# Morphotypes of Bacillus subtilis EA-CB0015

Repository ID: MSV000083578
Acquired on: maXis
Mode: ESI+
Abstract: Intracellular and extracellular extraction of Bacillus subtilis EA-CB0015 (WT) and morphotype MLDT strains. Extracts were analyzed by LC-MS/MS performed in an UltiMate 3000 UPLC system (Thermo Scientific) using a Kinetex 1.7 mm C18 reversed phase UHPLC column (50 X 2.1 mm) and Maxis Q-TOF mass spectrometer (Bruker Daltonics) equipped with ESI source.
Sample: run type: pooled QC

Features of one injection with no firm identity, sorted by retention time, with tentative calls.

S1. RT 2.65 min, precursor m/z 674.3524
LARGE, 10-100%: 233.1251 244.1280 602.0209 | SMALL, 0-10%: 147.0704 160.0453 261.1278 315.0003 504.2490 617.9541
C32H48N7O9+; most likely C32H47N7O9 as [M+H]+. No structure assigned. A better scan would help confirm this. (p = 0.86).
Ranked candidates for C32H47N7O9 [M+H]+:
CC(N)C(=O)NC(C(=O)N1CCCC1C(=O)NC(Cc1ccc(O)cc1)C(=O)N1CCCC1C(=O)NC(CCC(N)=O)C(=O)O)C(C)C 10%
CCC(C)C(NC(=O)CN)C(=O)N1CCCC1C(=O)NC(Cc1ccc(O)cc1)C(=O)N1CCCC1C(=O)NC(CCC(N)=O)C(=O)O (in silico) 3%
something else 87%

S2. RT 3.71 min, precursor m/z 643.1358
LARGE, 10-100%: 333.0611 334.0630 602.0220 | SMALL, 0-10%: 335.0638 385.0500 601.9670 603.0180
Best ion formula, uncertain: C24H28N8NaO8S2+. (p = 0.79)

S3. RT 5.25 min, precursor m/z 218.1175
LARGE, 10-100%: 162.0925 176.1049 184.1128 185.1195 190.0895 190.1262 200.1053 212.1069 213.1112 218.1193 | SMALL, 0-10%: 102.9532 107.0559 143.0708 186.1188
Ion formula C13H16NO2+; adduct and structure open. A better scan would help confirm this.

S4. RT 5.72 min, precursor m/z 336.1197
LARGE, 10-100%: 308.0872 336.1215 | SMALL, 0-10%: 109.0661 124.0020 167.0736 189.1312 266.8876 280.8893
Ion formula C18H19NNaO4+; adduct and structure open. Another ion of the same compound would help confirm this.

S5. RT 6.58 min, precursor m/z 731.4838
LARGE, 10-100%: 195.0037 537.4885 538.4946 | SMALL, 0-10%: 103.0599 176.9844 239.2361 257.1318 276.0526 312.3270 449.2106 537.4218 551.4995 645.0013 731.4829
C37H73NaO10P+; most likely C37H73O10P as [M+Na]+. No structure assigned. (p = 0.89)

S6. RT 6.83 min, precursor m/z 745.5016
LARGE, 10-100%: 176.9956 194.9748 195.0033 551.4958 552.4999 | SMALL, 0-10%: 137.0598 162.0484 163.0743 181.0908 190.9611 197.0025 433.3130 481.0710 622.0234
Best ion formula, uncertain: C38H75NaO10P+.

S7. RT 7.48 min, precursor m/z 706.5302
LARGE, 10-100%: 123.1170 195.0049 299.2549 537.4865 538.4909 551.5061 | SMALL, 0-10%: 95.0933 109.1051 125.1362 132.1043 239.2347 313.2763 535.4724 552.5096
Ion formula C38H77NO8P+; adduct and structure open. A better scan would help confirm this. (p = 0.95)

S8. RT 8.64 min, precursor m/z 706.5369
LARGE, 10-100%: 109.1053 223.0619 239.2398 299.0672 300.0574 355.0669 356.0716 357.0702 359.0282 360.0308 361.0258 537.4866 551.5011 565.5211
Precursor loses C2H8NO4P to 565.5211. Likely the lipid PE 33:0 (C38H76NO8P, [M+H]+).

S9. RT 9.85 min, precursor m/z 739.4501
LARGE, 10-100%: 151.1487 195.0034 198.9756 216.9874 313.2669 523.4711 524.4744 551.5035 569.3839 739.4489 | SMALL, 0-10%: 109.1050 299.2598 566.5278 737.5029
Best ion formula, uncertain: C38H69NaO10P+.
